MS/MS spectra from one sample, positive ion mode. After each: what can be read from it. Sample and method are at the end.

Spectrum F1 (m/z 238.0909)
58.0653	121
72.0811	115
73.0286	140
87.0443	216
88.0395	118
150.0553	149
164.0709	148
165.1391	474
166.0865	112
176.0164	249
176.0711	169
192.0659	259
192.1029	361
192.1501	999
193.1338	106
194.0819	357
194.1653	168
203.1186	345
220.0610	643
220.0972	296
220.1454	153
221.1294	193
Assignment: Fragments with one fitting formula: 150.0553 C8H8NO2+, 88.0395 C3H6NO2+, 87.0443 C4H7O2+, 73.0286 C3H5O2+, 72.0811 C4H10N+, 58.0653 C3H8N+. Energy setting: 30.

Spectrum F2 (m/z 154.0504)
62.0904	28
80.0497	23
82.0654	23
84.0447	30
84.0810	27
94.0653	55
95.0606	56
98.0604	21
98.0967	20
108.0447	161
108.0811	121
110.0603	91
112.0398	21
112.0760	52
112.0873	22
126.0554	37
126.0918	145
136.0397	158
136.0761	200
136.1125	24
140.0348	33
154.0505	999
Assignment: Likely formula C7H7NO3 ([M+H]+, ion C7H8NO3+). Energy setting: 40.

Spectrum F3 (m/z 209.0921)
70.0653	53	C4H8N+
87.0443	457	C4H7O2+
109.0763	45	C6H9N2+
110.0716	59
123.0920	423	C7H11N2+ (loss of C3H2O3)
132.0481	999
164.1188	56
181.0976	102	C9H13N2O2+ (loss of CO)
191.0817	127	C10H11N2O2+ (loss of H2O)
209.0923	297	precursor
Assignment: Likely formula C10H12N2O3 ([M+H]+, ion C10H13N2O3+). This scan alone may not settle the call. Estimated probability 0.73. Energy setting: 30.

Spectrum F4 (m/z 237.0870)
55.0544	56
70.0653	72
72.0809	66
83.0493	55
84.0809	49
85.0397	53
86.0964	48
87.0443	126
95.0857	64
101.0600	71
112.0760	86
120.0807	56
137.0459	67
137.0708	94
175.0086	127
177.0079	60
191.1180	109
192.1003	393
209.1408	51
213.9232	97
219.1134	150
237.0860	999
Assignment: Best ion formula, uncertain: C11H13N2O4+. The call may need more than this one scan. Energy setting: 30.

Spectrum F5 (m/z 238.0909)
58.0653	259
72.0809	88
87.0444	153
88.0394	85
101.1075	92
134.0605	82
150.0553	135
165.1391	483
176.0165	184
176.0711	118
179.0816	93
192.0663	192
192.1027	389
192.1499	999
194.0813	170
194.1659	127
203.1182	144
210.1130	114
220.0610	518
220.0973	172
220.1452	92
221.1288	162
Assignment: Fragments with one fitting formula: 134.0605 C8H8NO+, 88.0394 C3H6NO2+, 87.0444 C4H7O2+, 72.0809 C4H10N+, 58.0653 C3H8N+. Energy setting: 30.

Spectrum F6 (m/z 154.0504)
62.0905	23
70.0654	25	C4H8N+ (loss of C3O3)
80.0497	24	C5H6N+ (loss of C2H2O3)
81.0337	25	C5H5O+ (loss of C2H3NO2)
82.0654	26	C5H8N+ (loss of C2O3)
84.0810	26
94.0653	66
95.0606	66
98.0603	30	C5H8NO+ (loss of C2O2)
98.0967	22
108.0447	202	C6H6NO+ (loss of CH2O2)
108.0810	125
110.0604	79	C6H8NO+ (loss of CO2)
112.0397	23	C5H6NO2+ (loss of C2H2O)
112.0760	65
126.0553	38	C6H8NO2+ (loss of CO)
126.0917	152
136.0396	157	C7H6NO2+ (loss of H2O)
136.0760	187
136.1126	28
140.0348	25	C6H6NO3+ (loss of CH2)
154.0504	999	precursor
Assignment: Likely formula C7H7NO3 ([M+H]+, ion C7H8NO3+). Estimated probability 0.78. Energy setting: 40.
Chance of each structure for C7H7NO3 [M+H]+: 11% 5-Aminosalicylic acid, Nc1ccc(O)c(C(=O)O)c1; 89% other

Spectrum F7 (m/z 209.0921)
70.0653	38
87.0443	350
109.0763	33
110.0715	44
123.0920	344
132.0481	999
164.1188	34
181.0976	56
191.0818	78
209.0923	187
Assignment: Best ion formula, uncertain: C10H13N2O3+. This scan alone may not settle the call. Energy setting: 30.

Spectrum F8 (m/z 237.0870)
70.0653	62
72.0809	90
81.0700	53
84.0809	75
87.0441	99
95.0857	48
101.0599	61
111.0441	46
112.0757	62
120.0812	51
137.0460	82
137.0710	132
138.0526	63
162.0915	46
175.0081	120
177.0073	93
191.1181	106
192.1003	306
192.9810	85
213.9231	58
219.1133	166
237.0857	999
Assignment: Fragments with one fitting formula: 120.0812 C8H10N+, 101.0599 C5H9O2+, 95.0857 C7H11+, 87.0441 C4H7O2+, 84.0809 C5H10N+, 81.0700 C6H9+, 72.0809 C4H10N+, 70.0653 C4H8N+. Energy setting: 30.

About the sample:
Instrument: Thermo Orbitrap Exploris 480
Sample metadata: clinical group: ME/CFS patient; material: feces; extract: 50% methanol, C18 solid phase extraction; condition: MECFS; sample source: Fecal sample; chromatography: Reversed phase; CORTECS UPLC T3 (50 x 2.1mm, 1.6um)
Data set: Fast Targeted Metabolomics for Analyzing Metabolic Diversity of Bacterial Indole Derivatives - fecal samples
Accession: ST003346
